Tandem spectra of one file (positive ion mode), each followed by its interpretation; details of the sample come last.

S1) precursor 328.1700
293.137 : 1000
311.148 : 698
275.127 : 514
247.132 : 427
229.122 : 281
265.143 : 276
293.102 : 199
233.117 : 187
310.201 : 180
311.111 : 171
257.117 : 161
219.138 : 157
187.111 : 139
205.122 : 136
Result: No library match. Formula: undetermined. RT 301 s.

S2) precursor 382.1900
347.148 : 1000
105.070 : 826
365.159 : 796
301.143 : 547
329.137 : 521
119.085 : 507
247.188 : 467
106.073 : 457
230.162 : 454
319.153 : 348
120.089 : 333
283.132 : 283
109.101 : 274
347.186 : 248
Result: Reads as metal adduct ion. RT 318 s.

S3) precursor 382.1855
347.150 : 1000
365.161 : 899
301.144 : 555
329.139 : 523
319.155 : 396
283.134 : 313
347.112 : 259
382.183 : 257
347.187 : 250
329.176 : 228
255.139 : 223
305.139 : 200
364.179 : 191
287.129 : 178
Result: Likely formula C19H24O7 ([M+NH4]+, ion C19H28NO7+). RT 305 s.

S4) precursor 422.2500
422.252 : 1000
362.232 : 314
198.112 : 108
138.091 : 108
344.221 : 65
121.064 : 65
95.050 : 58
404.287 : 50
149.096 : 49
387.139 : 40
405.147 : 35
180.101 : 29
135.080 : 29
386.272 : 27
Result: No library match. Formula: undetermined. Small ions: 149.096 C10H13O+, 138.091 C8H12NO+, 135.080 C9H11O+, 121.064 C8H9O+. RT 310 s.

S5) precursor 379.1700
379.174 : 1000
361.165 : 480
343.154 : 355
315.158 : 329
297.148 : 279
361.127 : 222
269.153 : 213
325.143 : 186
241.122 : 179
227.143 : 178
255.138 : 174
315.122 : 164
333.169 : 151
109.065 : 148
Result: Probably not a sample metabolite as such: calcium adduct ion, CaC15H33NO5S+. RT 306 s.

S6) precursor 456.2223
421.139 : 1000
403.175 : 814 = C22H27O7+ (2 H2O + NH3 lost)
375.143 : 812 = C20H23O7+ (C2H11NO2 lost)
421.189 : 601
403.137 : 594
357.170 : 571 = C21H25O5+ (CH9NO4 lost)
385.165 : 559
439.152 : 514
393.151 : 478
357.132 : 474 = C20H21O6+ (C2H13NO3 lost)
375.182 : 446
329.137 : 403 = C19H21O5+
339.159 : 337 = C21H23O4+
283.132 : 305
Result: Likely formula C22H30O9 ([M+NH4]+, ion C22H34NO9+). RT 308 s.

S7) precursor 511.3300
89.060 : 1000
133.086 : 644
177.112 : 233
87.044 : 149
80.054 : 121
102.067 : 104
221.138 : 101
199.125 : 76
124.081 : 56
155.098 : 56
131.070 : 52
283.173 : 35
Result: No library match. Formula: undetermined. Small ions: 131.070 C6H11O3+, 89.060 C4H9O2+, 87.044 C4H7O2+. RT 330 s.

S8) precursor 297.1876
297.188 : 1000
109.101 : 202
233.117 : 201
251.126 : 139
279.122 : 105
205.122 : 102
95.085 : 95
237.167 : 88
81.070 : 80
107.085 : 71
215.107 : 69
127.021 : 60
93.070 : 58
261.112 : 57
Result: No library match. Formula: undetermined. Precursor loses C2H4O2 to 237.167. Small ions: 109.101 C8H13+, 107.085 C8H11+, 95.085 C7H11+, 93.070 C7H9+, 81.070 C6H9+. RT 313 s.

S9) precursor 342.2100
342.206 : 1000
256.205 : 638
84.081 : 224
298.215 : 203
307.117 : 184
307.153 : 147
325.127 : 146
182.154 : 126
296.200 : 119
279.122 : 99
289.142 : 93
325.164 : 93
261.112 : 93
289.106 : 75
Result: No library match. Formula: undetermined. Small ions: 84.081 C5H10N+. RT 297 s.

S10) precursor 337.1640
337.163 : 1000 = precursor
164.070 : 724
319.154 : 689 = C18H23O5+ (H2O lost)
182.081 : 642
273.148 : 481 = C17H21O3+ (CH2O2 + H2O lost)
301.143 : 477 = C18H21O4+ (2 H2O lost)
255.137 : 326 = C17H19O2+ (CH6O4 lost)
319.117 : 286
231.137 : 261 = C15H19O2+
109.065 : 259 = C7H9O+
227.142 : 251 = C16H19O+
145.101 : 238
159.116 : 238 = C12H15+
291.159 : 233 = C17H23O4+ (CH2O2 lost)
Result: Likely formula C18H24O6 ([M+H]+, ion C18H25O6+). RT 299 s.

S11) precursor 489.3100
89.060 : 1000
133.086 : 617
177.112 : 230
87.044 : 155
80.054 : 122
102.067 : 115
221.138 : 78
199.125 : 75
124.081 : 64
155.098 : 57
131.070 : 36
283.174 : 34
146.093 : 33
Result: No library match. Candidate ion formulas, none certain: C23H45N4O5S+ 0.08. Small ions: 89.060 C4H9O2+, 87.044 C4H7O2+. RT 326 s.

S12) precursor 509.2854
465.295 : 1000 = C25H41N2O6+ (CO2 lost)
509.289 : 232 = precursor
447.286 : 161 = C25H39N2O5+ (CH2O3 lost)
178.122 : 95 = C11H16NO+
114.091 : 81 = C6H12NO+
196.133 : 63 = C11H18NO2+
94.065 : 59 = C6H8N+
88.039 : 52 = C3H6NO2+
133.101 : 49
105.070 : 49 = C8H9+
119.085 : 47 = C9H11+
107.085 : 44 = C8H11+
93.070 : 40 = C7H9+
429.275 : 40 = C25H37N2O4+ (CH4O4 lost)
Result: Ion formula probably C26H41N2O8+. RT 309 s.

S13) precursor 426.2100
391.137 : 1000
391.176 : 720
345.132 : 620 = C19H21O6+ (C2H11NO2 lost)
409.140 : 577
373.126 : 562
373.165 : 562 = C21H25O6+ (2 H2O + NH3 lost)
363.143 : 458 = C19H23O7+ (C2H9NO lost)
345.170 : 426 = C20H25O5+ (CH7NO3 lost)
327.158 : 406 = C20H23O4+ (CH9NO4 lost)
355.154 : 334 = C21H23O5+ (H9NO3 lost)
299.127 : 331 = C18H19O4+
327.121 : 321 = C19H19O5+ (C2H13NO3 lost)
409.189 : 294
317.138 : 262 = C18H21O5+
Result: Likely formula C21H28O8 ([M+NH4]+, ion C21H32NO8+). RT 301 s.

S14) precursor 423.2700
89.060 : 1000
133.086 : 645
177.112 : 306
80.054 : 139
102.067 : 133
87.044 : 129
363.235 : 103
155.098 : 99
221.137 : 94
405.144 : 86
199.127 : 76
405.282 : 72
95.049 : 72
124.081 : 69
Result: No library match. Formula: undetermined. Small ions: 95.049 C6H7O+, 89.060 C4H9O2+, 87.044 C4H7O2+. RT 311 s.

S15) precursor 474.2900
89.060 : 1000 = C4H9O2+
103.039 : 961 = C4H7O3+
133.086 : 700
87.044 : 389 = C4H7O2+
177.112 : 283 = C8H17O4+
80.054 : 138
102.067 : 124
131.070 : 106 = C6H11O3+
421.193 : 103
199.126 : 95
103.075 : 87 = C5H11O2+
221.138 : 82 = C10H21O5+
124.081 : 82
137.060 : 82 = C8H9O2+
Result: Likely formula C20H40O11 ([M+NH4]+, ion C20H44NO11+). RT 327 s.

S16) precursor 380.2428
380.243 : 1000 = precursor
252.159 : 450 = C14H22NO3+
234.148 : 343 = C14H20NO2+
363.143 : 251
345.133 : 216
345.170 : 160
100.076 : 142 = C5H10NO+
363.182 : 137
317.138 : 115
362.160 : 108
299.127 : 105
327.159 : 103
299.163 : 86 = C19H23O3+ (C2H11NO2 lost)
327.122 : 83
Result: Likely formula C21H33NO5 ([M+H]+, ion C21H34NO5+). RT 314 s.

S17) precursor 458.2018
423.162 : 1000
405.149 : 910
359.148 : 661 = C20H23O6+ (CH9NO4 lost)
377.159 : 654 = C20H25O7+ (CH7NO3 lost)
387.139 : 504
405.192 : 343
341.138 : 329 = C20H21O5+
395.172 : 303
313.142 : 298 = C19H21O4+
331.153 : 295 = C19H23O5+
387.188 : 291 = C18H29NO8+•
441.179 : 279
109.065 : 274 = C7H9O+
363.143 : 262 = C19H23O7+ (C2H9NO3 lost)
Result: Ion formula C21H32NO10+; adduct and structure open. RT 306 s.

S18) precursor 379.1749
379.173 : 1000 = precursor
361.165 : 495
315.158 : 351 = C19H23O4+ (CH2O2 + H2O lost)
343.154 : 326 = C20H23O5+ (2 H2O lost)
297.148 : 258 = C19H21O3+ (CH6O4 lost)
269.153 : 195 = C18H21O2+
315.122 : 192 = C18H19O5+ (C2H8O2 lost)
361.126 : 188
171.116 : 186 = C13H15+
255.137 : 162 = C17H19O2+
213.127 : 161 = C15H17O+
362.163 : 155
109.065 : 152 = C7H9O+
333.169 : 152 = C19H25O5+ (CH2O2 lost)
Result: Likely formula C20H26O7 ([M+H]+, ion C20H27O7+). RT 315 s.

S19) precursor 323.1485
323.148 : 1000 = precursor
305.138 : 501 = C17H21O5+ (H2O lost)
259.132 : 385 = C16H19O3+ (CH2O2 + H2O lost)
305.175 : 327
287.163 : 301
287.127 : 285 = C17H19O4+ (2 H2O lost)
217.122 : 250 = C14H17O2+
277.144 : 244 = C16H21O4+ (CH2O2 lost)
306.134 : 239
231.137 : 229 = C15H19O2+ (C2H4O4 lost)
109.065 : 219 = C7H9O+
171.117 : 208 = C13H15+
161.096 : 200 = C11H13O+
241.122 : 195 = C16H17O2+ (CH6O4 lost)
Result: Likely formula C17H22O6 ([M+H]+, ion C17H23O6+). RT 308 s.

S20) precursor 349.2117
281.149 : 1000 = C14H21N2O4+ (C5H8 lost)
349.212 : 881 = precursor
147.091 : 271 = C9H11N2+
331.154 : 80
285.148 : 61 = C18H21O3+ (CH8N2O lost)
313.143 : 47
303.159 : 45 = C18H23O4+ (CH6N2 lost)
267.137 : 36
Result: Ion formula probably C19H29N2O4+. RT 317 s.

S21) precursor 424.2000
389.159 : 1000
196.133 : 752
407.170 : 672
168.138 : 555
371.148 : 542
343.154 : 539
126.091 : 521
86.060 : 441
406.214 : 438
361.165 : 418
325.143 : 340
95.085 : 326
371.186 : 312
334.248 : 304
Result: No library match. Formula: undetermined. Small ions: 168.138 C10H18NO+, 126.091 C7H12NO+, 95.085 C7H11+, 86.060 C4H8NO+. RT 335 s.

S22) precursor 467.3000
89.060 : 1000
133.086 : 633
177.112 : 276
80.054 : 132
87.044 : 127 = C4H7O2+
102.067 : 115
221.138 : 108
155.098 : 79
199.125 : 66
124.081 : 64
283.173 : 49
432.169 : 46
146.094 : 40
447.345 : 38
Result: Ion formula probably C26H43O7+. A better scan would help confirm this. RT 319 s.

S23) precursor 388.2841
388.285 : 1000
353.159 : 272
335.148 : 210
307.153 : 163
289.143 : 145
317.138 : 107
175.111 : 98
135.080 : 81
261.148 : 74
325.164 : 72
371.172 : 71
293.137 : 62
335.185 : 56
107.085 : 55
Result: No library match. Formula: undetermined. Small ions: 135.080 C9H11O+, 107.085 C8H11+. RT 329 s.

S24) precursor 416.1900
381.154 : 1000 = C19H25O8+ (H2O + NH3 lost)
363.143 : 840 = C19H23O7+ (2 H2O + NH3 lost)
335.148 : 675 = C18H23O6+ (CH7NO3 lost)
317.138 : 629 = C18H21O5+ (CH9NO4 lost)
345.133 : 414 = C19H21O6+ (H9NO3 lost)
289.142 : 360 = C17H21O4+
353.159 : 357 = C18H25O7+ (CH5NO2 lost)
363.181 : 306
399.165 : 279 = C19H27O9+ (NH3 lost)
321.133 : 278 = C17H21O6+ (C2H9NO3 lost)
271.132 : 273 = C17H19O3+
345.170 : 273
299.127 : 272 = C18H19O4+
317.174 : 239
Result: Likely formula C19H26O9 ([M+NH4]+, ion C19H30NO9+). RT 306 s.

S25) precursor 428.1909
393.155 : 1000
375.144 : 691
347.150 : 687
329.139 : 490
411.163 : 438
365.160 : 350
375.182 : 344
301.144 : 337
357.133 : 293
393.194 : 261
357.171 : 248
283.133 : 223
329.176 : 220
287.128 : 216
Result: Likely formula C20H26O9 ([M+NH4]+, ion C20H30NO9+). RT 310 s.

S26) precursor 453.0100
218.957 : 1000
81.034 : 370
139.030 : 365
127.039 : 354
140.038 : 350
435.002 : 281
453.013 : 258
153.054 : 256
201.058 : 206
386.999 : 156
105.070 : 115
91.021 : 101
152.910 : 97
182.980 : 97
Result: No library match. Formula: undetermined. Small ions: 153.054 C8H9O3+, 127.039 C6H7O3+, 105.070 C8H9+, 81.034 C5H5O+. RT 324 s.

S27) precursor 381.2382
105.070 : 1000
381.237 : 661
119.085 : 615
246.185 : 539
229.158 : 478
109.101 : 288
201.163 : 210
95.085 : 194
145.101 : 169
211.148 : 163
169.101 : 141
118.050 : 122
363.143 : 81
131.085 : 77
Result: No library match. Candidate ion formulas, none certain: C20H33N2O5+ 0.50. Small ions: 169.101 C13H13+, 131.085 C10H11+, 119.085 C9H11+, 118.050 C4H8NO3+, 109.101 C8H13+, 105.070 C8H9+, 95.085 C7H11+. RT 319 s.

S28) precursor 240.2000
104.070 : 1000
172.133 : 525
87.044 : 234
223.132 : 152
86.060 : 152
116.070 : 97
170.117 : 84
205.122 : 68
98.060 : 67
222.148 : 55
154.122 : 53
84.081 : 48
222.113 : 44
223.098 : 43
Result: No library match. Formula: undetermined. RT 293 s.

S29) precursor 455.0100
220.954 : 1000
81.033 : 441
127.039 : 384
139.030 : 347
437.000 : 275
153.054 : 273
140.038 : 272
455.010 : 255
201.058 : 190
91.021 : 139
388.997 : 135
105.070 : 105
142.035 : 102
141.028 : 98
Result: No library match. Formula: undetermined. Precursor loses H2O to 437.000. Small ions: 153.054 C8H9O3+, 127.039 C6H7O3+, 105.070 C8H9+, 81.033 C5H5O+. RT 322 s.
